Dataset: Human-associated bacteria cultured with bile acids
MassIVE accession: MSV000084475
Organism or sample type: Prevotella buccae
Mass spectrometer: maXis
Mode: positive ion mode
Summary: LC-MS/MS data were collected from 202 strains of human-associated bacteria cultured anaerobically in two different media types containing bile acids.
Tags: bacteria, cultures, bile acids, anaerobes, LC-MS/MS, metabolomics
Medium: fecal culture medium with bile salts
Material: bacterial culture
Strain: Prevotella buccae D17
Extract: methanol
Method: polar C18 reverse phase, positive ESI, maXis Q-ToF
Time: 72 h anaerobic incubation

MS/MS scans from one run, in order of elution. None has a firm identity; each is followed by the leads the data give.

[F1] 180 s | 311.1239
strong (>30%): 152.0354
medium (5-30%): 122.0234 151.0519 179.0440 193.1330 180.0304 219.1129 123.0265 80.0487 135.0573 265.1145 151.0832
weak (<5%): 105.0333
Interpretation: Likely formula C14H18N2O6 ([M+H]+, ion C14H19N2O6+).

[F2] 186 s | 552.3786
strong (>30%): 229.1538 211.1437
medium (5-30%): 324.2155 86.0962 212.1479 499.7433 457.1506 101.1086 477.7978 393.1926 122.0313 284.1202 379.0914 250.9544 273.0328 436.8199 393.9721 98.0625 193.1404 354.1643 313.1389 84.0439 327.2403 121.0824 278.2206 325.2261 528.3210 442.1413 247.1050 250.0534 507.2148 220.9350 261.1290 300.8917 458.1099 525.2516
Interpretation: Tentative composition C28H50N5O6+. A better scan would help confirm this.
Peak formulas, by exact mass: 84.0439 C4H6NO+ | 86.0962 C5H12N+ | 211.1437 C11H19N2O2+ | 229.1538 C11H21N2O3+ | 313.1389 C14H21N2O6+ | 354.1643 C16H24N3O6+
Candidates for C28H49N5O6 [M+H]+, with the chance of each: CCC(C)C(N)C(=O)N1CCCC1C(=O)NC(C(=O)N1CCCC1C(=O)NC(C(=O)O)C(C)CC)C(C)CC (in silico): 12% | none of these: 88%

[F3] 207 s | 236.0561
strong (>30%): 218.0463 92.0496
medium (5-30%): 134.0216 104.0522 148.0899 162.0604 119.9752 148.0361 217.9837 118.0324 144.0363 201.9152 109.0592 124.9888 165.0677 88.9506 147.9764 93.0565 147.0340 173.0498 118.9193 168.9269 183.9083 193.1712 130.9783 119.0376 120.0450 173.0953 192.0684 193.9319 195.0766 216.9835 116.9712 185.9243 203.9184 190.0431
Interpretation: Losses from the precursor: H2O to 218.0463. Fragments with one fitting formula: 92.0496 C6H6N+. Tentative formulas, best first: C6H15NNaO5S+ (53% of fragment height). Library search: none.
